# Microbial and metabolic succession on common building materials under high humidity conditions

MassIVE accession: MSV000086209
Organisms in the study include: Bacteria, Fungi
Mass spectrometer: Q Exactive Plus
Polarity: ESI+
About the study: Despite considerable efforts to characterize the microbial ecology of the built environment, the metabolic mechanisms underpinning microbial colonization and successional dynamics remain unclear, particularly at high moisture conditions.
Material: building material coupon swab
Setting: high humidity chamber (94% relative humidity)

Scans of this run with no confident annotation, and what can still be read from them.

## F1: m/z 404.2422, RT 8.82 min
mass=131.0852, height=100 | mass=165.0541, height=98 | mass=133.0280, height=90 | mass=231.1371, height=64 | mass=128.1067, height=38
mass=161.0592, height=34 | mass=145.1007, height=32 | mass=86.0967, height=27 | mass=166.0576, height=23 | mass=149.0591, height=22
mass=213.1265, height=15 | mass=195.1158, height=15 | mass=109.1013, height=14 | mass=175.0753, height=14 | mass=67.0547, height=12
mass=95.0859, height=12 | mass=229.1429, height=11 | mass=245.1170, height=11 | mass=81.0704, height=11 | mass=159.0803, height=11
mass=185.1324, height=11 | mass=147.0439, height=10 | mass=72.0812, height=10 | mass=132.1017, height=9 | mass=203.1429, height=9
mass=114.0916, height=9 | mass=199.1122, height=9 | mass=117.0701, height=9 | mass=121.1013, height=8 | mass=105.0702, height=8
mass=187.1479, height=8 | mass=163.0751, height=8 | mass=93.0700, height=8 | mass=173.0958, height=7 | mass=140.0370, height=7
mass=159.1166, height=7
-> Ion C23H34NO5+, likely [M+H]+ of C23H33NO5; structure open. (p = 0.85).
Fragment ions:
  245.1170 C15H17O3+ (C8H17NO2 lost)
  231.1371 C15H19O2+ (C8H15NO3 lost)
  229.1429 C12H21O4+ (C11H13NO lost)
  213.1265 C15H17O+ (C8H17NO4 lost)
  203.1429 C14H19O+
  199.1122 C14H15O+
  195.1158 C15H15+
  187.1479 C14H19+
  185.1324 C14H17+
  175.0753 C11H11O2+
  173.0958 C12H13O+
  165.0541 C9H9O3+
  163.0751 C10H11O2+
  161.0592 C10H9O2+
  159.1166 C12H15+
  159.0803 C11H11O+
  149.0591 C9H9O2+
  147.0439 C9H7O2+
  145.1007 C11H13+
  133.0280 C8H5O2+
  132.1017 C6H14NO2+
  131.0852 C10H11+
  128.1067 C7H14NO+
  121.1013 C9H13+
  117.0701 C9H9+
  114.0916 C6H12NO+
  109.1013 C8H13+
  105.0702 C8H9+
  95.0859 C7H11+
  93.0700 C7H9+
  86.0967 C5H12N+
  81.0704 C6H9+
  72.0812 C4H10N+
  67.0547 C5H7+

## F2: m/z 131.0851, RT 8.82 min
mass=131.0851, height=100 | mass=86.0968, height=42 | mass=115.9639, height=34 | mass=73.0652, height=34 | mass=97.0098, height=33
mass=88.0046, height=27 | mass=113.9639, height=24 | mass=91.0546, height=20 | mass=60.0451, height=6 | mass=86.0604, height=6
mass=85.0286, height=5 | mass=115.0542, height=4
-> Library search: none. Formula: undetermined. Fragments with one fitting formula: 115.0542 C9H7+, 91.0546 C7H7+. Often a marker: 91.0546 (benzyl or tropylium); isomers are possible.

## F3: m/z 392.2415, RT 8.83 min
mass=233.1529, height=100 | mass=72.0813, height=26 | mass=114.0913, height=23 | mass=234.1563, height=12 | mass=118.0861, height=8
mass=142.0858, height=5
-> Tentatively Berkedrimane A, CC(=O)NC(C(=O)OC1CCC(C)(C)C2CC=C3C(=O)OCC3C12C)C(C)C (C22H33NO5, [M+H]+). (p = 0.58).
Possible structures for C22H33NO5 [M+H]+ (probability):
  Berkedrimane A, CC(=O)NC(C(=O)OC1CCC(C)(C)C2CC=C3C(=O)OCC3C12C)C(C)C, p=58%
  none of these, p=42%
Fragment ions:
  233.1529 C15H21O2+ (C7H13NO3 lost)
  142.0858 C7H12NO2+
  118.0861 C5H12NO2+
  114.0913 C6H12NO+
  72.0813 C4H10N+

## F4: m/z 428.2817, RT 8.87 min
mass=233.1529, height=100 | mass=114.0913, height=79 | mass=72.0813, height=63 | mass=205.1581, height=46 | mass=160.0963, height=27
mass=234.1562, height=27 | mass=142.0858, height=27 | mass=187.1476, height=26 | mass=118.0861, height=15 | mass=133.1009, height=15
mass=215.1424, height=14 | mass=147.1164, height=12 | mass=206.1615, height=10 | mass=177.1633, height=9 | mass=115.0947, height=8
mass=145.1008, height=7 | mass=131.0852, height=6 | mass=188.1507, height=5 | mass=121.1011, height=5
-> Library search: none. Candidate ion formulas, none certain: C23H42NO4S+, score 0.70; C19H42NO9+, score 0.11. If right, neutral C23H41NO4S, [M+H]+. Under C23H42NO4S+: assigned ions: 233.1529 C15H21O2+, 215.1424 C15H19O+, 205.1581 C14H21O+, 187.1476 C14H19+, 177.1633 C13H21+, 160.0963 C7H14NO3+, 147.1164 C11H15+, 145.1008 C11H13+, 142.0858 C7H12NO2+, 133.1009 C10H13+, 131.0852 C10H11+, 121.1011 C9H13+, 118.0861 C5H12NO2+, 114.0913 C6H12NO+, 72.0813 C4H10N+.

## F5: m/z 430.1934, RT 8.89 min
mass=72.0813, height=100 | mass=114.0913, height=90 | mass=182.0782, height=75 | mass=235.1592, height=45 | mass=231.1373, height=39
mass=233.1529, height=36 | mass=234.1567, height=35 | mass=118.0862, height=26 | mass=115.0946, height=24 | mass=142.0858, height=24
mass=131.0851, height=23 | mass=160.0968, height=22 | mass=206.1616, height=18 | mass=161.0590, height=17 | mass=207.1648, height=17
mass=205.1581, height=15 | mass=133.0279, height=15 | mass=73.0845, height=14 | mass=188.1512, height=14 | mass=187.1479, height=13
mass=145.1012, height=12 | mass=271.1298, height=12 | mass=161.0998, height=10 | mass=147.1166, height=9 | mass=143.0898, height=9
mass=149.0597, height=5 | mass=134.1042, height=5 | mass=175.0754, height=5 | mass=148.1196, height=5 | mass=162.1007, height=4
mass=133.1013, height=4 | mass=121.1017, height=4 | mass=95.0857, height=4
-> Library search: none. Formula: undetermined. Fragments with one fitting formula: 160.0968 C7H14NO3+, 147.1166 C11H15+, 145.1012 C11H13+, 131.0851 C10H11+, 118.0862 C5H12NO2+, 114.0913 C6H12NO+, 72.0813 C4H10N+.

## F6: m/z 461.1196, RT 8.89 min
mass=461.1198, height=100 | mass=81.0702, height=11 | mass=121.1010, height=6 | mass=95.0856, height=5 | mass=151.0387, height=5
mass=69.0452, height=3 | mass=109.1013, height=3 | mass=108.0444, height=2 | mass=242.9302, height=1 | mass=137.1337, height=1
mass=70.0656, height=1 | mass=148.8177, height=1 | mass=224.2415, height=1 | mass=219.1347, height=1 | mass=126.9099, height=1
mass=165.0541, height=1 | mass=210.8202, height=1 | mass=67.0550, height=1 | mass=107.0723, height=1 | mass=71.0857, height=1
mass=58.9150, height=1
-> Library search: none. Formula: undetermined. Fragments with one fitting formula: 121.1010 C9H13+, 109.1013 C8H13+, 108.0444 C6H6NO+, 95.0856 C7H11+, 81.0702 C6H9+, 71.0857 C5H11+, 70.0656 C4H8N+, 69.0452 C3H5N2+.

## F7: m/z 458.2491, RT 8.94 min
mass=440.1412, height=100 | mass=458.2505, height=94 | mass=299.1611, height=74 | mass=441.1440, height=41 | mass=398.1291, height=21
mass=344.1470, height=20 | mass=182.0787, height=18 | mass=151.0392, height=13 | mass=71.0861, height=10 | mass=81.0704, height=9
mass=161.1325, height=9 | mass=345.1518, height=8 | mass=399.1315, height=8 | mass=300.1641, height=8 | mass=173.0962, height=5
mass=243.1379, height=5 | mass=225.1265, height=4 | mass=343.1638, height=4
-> Composition C24H37NNaO6+; not identified further. This ion alone may not settle the call.

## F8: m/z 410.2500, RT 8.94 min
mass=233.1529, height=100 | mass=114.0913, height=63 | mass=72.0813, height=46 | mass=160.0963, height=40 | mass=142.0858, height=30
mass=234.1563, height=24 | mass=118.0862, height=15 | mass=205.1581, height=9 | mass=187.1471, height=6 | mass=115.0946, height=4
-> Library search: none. Formula: undetermined. Fragments with one fitting formula: 118.0862 C5H12NO2+, 114.0913 C6H12NO+, 72.0813 C4H10N+.

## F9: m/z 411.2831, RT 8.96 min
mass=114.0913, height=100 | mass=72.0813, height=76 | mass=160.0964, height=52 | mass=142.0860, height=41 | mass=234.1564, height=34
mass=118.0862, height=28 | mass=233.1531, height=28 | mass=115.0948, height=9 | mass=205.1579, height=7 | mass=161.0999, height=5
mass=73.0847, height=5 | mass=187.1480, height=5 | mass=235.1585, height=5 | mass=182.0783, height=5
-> Ion C22H39N2O5+, likely [M+NH4]+ of C22H35NO5; structure open. (p = 0.84).
Possible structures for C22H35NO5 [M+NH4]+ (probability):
  CC(=O)NC(C(=O)OC1CCC(C)(C)C2CCC3C(=O)OCC3C12C)C(C)C (in silico), p=18%
  none of these, p=82%
Fragment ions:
  233.1531 C15H21O2+ (C7H18N2O3 lost)
  205.1579 C14H21O+
  187.1480 C14H19+
  160.0964 C7H14NO3+
  142.0860 C7H12NO2+
  118.0862 C5H12NO2+
  114.0913 C6H12NO+
  72.0813 C4H10N+

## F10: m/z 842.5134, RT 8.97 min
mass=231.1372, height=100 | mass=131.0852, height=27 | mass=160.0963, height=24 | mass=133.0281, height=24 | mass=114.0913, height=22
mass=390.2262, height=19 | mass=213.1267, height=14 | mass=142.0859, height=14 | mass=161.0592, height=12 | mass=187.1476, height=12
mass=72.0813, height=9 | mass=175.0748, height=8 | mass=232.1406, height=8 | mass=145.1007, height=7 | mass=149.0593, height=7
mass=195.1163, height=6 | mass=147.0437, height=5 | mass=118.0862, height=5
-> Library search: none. Formula: undetermined. Fragments with one fitting formula: 145.1007 C11H13+, 131.0852 C10H11+, 118.0862 C5H12NO2+, 114.0913 C6H12NO+, 72.0813 C4H10N+.

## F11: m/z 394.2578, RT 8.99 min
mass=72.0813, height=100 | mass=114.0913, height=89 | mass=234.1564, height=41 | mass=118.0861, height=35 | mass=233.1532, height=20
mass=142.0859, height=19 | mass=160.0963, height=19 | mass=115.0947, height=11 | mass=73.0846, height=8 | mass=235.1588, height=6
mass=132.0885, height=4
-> Ion C22H36NO5+, likely [M+H]+ of C22H35NO5; structure open. (p = 0.82).
Possible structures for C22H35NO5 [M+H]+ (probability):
  CC(=O)NC(C(=O)OC1CCC(C)(C)C2CCC3C(=O)OCC3C12C)C(C)C (in silico), p=11%
  none of these, p=89%
Fragment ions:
  233.1532 C15H21O2+ (C7H15NO3 lost)
  160.0963 C7H14NO3+
  142.0859 C7H12NO2+
  118.0861 C5H12NO2+
  114.0913 C6H12NO+
  72.0813 C4H10N+

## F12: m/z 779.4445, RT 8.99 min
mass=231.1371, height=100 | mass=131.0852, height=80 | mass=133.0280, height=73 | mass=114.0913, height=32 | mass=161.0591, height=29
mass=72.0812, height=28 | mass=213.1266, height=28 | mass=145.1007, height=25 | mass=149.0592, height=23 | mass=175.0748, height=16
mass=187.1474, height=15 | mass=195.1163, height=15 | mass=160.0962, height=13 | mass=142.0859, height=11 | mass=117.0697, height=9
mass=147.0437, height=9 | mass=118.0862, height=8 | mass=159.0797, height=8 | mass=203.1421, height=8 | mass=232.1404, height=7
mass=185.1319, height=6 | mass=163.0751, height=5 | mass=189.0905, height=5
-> Best ion formula, uncertain: C44H63N2O10+. This ion alone may not settle the call. (p = 0.66).
Fragment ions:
  231.1371 C15H19O2+
  213.1266 C15H17O+
  203.1421 C14H19O+
  195.1163 C15H15+
  189.0905 C12H13O2+
  187.1474 C14H19+
  185.1319 C14H17+
  175.0748 C11H11O2+
  163.0751 C10H11O2+
  161.0591 C10H9O2+
  160.0962 C7H14NO3+
  159.0797 C11H11O+
  149.0592 C9H9O2+
  147.0437 C9H7O2+
  145.1007 C11H13+
  142.0859 C7H12NO2+
  133.0280 C8H5O2+
  131.0852 C10H11+
  118.0862 C5H12NO2+
  117.0697 C9H9+
  114.0913 C6H12NO+
  72.0812 C4H10N+

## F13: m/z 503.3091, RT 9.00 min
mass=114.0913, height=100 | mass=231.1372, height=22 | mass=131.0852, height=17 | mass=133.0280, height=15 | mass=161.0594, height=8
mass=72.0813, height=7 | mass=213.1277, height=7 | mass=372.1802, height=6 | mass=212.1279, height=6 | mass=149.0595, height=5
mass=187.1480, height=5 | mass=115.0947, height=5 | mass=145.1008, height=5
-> Best ion formula, uncertain: C28H43N2O6+. (p = 0.59).
Fragment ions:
  372.1802 C21H26NO5+ (C7H17NO lost)
  231.1372 C15H19O2+
  213.1277 C15H17O+
  212.1279 C11H18NO3+
  187.1480 C14H19+
  161.0594 C10H9O2+
  149.0595 C9H9O2+
  145.1008 C11H13+
  133.0280 C8H5O2+
  131.0852 C10H11+
  114.0913 C6H12NO+
  72.0813 C4H10N+

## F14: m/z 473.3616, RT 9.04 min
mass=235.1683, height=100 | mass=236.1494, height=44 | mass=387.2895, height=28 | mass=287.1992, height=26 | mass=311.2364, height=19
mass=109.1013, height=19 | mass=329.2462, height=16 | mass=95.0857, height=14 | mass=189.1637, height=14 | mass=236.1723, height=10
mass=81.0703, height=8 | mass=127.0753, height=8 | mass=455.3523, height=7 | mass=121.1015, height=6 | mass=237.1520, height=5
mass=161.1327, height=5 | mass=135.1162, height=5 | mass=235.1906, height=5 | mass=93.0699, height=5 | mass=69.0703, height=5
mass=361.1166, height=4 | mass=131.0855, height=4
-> Ion C30H49O4+, likely [M+H]+ of C30H48O4; structure open. (p = 0.74).
Fragment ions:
  455.3523 C30H47O3+ (H2O lost)
  387.2895 C25H39O3+ (C5H10O lost)
  329.2462 C22H33O2+ (C8H16O2 lost)
  311.2364 C22H31O+ (C8H18O3 lost)
  287.1992 C19H27O2+ (C11H22O2 lost)
  235.1906 C12H27O4+
  235.1683 C15H23O2+
  189.1637 C14H21+
  161.1327 C12H17+
  135.1162 C10H15+
  131.0855 C10H11+
  127.0753 C7H11O2+
  121.1015 C9H13+
  109.1013 C8H13+
  95.0857 C7H11+
  93.0699 C7H9+
  81.0703 C6H9+
  69.0703 C5H9+

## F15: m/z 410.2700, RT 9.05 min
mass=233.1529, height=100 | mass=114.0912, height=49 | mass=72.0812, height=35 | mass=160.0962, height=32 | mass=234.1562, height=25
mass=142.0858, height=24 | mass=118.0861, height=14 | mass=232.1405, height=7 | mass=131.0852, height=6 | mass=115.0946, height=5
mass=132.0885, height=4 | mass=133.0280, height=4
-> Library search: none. Candidate ion formulas, none certain: C23H40NO3S+, score 0.48. Fragments with one fitting formula: 131.0852 C10H11+, 118.0861 C5H12NO2+, 114.0912 C6H12NO+, 72.0812 C4H10N+.
